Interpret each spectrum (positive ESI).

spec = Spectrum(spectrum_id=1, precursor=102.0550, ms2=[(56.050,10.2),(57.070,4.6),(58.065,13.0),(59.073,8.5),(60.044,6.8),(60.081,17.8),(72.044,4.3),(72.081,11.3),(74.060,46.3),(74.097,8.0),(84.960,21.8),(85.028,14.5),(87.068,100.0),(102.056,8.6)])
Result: C4H8NO2+; most likely C4H7NO2 as [M+H]+. No structure assigned. The spectrum may be mixed. Retention time: 12.9 min. CE 32.

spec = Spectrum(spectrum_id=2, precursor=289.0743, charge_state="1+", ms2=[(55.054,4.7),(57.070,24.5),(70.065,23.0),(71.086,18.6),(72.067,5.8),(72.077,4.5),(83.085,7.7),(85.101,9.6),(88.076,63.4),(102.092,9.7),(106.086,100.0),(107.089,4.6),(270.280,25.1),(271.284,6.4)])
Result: Small ions: 88.076 C4H10NO+, 85.101 C6H13+, 83.085 C6H11+, 71.086 C5H11+, 70.065 C4H8N+, 57.070 C4H9+. Possible markers: 70.065 (proline immonium). Tentative formulas, best first: C15H14ClN2O2+ 0.45. The spectrum may be mixed. Retention time: 12.9 min. CE 32.

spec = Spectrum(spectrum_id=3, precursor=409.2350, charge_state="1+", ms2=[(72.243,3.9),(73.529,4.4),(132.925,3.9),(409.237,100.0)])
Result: The ion is C24H34NaO4+. This ion alone may not settle the call. Retention time: 12.9 min. CE 32.

spec = Spectrum(spectrum_id=4, precursor=633.2562, charge_state="1+", ms2=[(146.885,7.0),(205.097,8.8,"C11H13N2O2+"),(225.105,6.8),(255.115,9.2),(299.140,100.0,"C17H19N2O3+"),(301.115,9.1,"C11H17N4O6+"),(327.132,8.4),(427.143,8.4),(429.166,8.6,"C22H25N2O7+"),(633.254,54.9,"C33H37N4O9+ precursor")])
Result: Ion formula probably C33H37N4O9+. This spectrum alone may not be enough to confirm it. Confidence 0.74. Retention time: 12.9 min. CE 32.

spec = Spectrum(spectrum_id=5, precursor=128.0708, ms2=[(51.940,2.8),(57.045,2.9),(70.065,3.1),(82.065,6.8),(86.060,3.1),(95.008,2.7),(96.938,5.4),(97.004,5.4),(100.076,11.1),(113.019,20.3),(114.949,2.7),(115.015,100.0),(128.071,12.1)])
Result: The ion is C6H10NO2+. A better scan would help confirm this. Some main peaks are unassigned, so the spectrum may be mixed. The spectrum may be mixed. Retention time: 13.0 min. CE 32.

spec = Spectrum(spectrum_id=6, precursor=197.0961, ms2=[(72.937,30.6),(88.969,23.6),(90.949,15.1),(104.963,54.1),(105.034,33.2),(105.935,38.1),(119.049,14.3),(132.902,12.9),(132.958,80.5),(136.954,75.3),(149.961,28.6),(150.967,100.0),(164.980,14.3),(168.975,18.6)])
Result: Ion formula probably C14H13O+. Possibly formed in the source. Some main peaks are unassigned, so the spectrum may be mixed. The spectrum may be mixed. Retention time: 13.0 min. CE 32.

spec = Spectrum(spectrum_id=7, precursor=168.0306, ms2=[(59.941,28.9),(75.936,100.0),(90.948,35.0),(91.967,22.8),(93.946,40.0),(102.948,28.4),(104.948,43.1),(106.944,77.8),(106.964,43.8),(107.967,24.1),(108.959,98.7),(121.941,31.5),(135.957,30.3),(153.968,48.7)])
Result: Likely inorganic or metal-containing ion. Confidence 0.80. The spectrum may be mixed. Retention time: 13.0 min. CE 32.

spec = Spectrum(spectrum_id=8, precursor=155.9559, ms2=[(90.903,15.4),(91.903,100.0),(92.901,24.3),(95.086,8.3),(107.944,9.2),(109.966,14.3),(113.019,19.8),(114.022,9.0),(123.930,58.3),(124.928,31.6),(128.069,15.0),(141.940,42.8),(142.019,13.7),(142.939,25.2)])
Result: Likely inorganic or metal-containing ion. Confidence 0.80. The spectrum may be mixed. Retention time: 13.1 min. CE 32.

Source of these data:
Sample origin: Homo sapiens
Instrument: Thermo Q Exactive HF-X Orbitrap
Material: NIST SRM 1950 blood plasma
Run type: standard
Sample metadata: chromatography: Reversed phase; Acquity UPLC HSS T3 C18 (100 x 2.1mm, 1.8um)
Title: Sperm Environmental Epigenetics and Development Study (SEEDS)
